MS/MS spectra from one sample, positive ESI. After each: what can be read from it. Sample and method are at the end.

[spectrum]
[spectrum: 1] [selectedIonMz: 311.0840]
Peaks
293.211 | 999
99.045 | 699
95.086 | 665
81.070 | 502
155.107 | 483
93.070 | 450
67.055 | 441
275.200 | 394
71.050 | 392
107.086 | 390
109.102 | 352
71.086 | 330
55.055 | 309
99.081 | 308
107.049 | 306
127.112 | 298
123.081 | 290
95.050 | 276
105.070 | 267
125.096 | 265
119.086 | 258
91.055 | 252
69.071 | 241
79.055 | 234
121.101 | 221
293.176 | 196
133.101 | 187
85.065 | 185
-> By mass alone: 95.086 C7H11+, 93.070 C7H9+, 81.070 C6H9+, 71.050 C4H7O+, 67.055 C5H7+. RT = 5.5 min

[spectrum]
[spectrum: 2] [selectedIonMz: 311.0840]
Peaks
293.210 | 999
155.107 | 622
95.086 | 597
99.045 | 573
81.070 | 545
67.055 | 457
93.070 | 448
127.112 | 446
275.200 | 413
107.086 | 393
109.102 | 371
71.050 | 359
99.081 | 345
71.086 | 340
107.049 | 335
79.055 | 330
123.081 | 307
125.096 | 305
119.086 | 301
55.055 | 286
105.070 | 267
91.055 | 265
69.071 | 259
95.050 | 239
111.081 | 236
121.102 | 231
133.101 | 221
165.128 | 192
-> By mass alone: 107.086 C8H11+, 95.086 C7H11+, 93.070 C7H9+, 81.070 C6H9+, 67.055 C5H7+. RT = 5.5 min

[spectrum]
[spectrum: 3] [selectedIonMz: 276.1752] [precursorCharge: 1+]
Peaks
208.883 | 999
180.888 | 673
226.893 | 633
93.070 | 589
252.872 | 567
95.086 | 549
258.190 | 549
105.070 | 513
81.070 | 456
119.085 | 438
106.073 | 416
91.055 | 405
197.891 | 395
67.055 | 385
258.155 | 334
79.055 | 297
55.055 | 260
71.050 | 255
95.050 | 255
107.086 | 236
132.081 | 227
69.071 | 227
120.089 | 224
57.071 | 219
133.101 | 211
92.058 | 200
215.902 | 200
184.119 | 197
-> Ion formula probably C20H22N+. This scan alone may not settle the call. RT = 5.5 min

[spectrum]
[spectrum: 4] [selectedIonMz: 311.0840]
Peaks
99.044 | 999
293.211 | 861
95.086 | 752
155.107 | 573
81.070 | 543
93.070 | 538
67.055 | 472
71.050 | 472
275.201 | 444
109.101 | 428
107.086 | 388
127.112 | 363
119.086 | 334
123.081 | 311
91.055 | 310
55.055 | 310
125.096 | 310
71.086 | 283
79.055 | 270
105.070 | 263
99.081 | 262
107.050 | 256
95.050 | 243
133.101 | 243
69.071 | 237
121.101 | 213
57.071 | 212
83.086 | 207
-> By mass alone: 95.086 C7H11+, 93.070 C7H9+, 81.070 C6H9+, 71.050 C4H7O+, 67.055 C5H7+. RT = 5.5 min

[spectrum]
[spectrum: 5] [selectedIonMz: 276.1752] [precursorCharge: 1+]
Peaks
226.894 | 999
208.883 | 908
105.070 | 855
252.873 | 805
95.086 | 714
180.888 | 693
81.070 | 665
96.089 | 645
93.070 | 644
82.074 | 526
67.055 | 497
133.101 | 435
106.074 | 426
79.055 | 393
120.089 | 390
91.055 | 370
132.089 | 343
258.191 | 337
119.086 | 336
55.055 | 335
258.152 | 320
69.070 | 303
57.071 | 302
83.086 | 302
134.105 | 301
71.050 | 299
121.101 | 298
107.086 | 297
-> Ion formula probably C20H22N+. This scan alone may not settle the call. RT = 5.5 min

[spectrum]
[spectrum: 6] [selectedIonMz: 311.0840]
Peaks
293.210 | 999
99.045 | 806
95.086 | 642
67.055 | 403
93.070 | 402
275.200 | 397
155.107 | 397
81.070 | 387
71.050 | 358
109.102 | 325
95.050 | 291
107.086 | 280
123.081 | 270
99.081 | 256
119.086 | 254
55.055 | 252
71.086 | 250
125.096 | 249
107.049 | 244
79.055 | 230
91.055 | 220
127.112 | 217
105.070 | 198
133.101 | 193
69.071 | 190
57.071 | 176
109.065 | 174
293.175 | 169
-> By mass alone: 95.086 C7H11+, 93.070 C7H9+, 81.070 C6H9+, 71.050 C4H7O+, 67.055 C5H7+. RT = 5.5 min

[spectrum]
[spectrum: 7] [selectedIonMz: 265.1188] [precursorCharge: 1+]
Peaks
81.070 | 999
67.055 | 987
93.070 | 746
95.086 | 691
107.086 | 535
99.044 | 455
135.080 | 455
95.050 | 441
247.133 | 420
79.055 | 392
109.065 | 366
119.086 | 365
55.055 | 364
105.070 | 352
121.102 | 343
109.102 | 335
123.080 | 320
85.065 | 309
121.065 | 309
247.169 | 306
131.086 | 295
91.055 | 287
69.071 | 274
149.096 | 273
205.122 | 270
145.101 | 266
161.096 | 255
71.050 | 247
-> Ion formula probably C13H17N2O4+. This scan alone may not settle the call. Confidence 0.81. RT = 5.5 min.
Candidates for C13H16N2O4 [M+H]+, with the chance of each: Phenylacetylglutamine, NC(=O)CCC(NC(=O)Cc1ccccc1)C(=O)O (0.17); not listed (0.83)

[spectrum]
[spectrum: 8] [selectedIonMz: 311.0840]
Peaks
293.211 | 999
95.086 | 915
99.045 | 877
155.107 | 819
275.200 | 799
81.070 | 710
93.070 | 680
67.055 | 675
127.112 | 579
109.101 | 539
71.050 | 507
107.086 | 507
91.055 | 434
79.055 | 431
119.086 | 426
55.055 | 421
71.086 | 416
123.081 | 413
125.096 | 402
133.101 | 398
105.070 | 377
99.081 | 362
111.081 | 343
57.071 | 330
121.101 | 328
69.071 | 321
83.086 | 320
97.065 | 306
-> By mass alone: 109.101 C8H13+, 95.086 C7H11+, 93.070 C7H9+, 81.070 C6H9+, 67.055 C5H7+. RT = 5.5 min

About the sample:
Source given for the study: chemicals
Acquired on: Q Exactive Plus
Run details: material: hydroxybupropion; setting: Metal surface; dose: 0.01 uM; time: 45 min
Project: Swabbing Project Massive Documents data
Tags: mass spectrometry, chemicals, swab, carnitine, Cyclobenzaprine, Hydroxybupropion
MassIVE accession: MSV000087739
